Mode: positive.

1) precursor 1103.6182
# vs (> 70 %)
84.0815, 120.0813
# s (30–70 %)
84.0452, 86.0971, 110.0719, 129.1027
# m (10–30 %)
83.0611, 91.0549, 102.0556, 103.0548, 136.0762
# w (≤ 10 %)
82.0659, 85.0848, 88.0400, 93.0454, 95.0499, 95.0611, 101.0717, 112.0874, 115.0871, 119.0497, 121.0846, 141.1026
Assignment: Fragments with one fitting formula: 120.0813 C8H10N+, 115.0871 C5H11N2O+, 110.0719 C5H8N3+, 103.0548 C8H7+, 102.0556 C4H8NO2+, 101.0717 C4H9N2O+, 95.0611 C5H7N2+, 93.0454 C5H5N2+, 91.0549 C7H7+, 88.0400 C3H6NO2+, 86.0971 C5H12N+, 84.0815 C5H10N+, 84.0452 C4H6NO+, 83.0611 C4H7N2+. Possible markers: 120.0813 (phenylalanine immonium), 110.0719 (histidine immonium), 91.0549 (benzyl or tropylium). No confident formula. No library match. tR 147 s.

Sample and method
Sample origin: Mus musculus
MS platform: Q Exactive Plus
Material: lung tissue
Extract: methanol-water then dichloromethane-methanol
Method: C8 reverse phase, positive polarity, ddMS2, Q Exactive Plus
Latitude and longitude as deposited: 35.19 N, 97.44 W
Health: influenza
Treatment: influenza A virus infection
Study: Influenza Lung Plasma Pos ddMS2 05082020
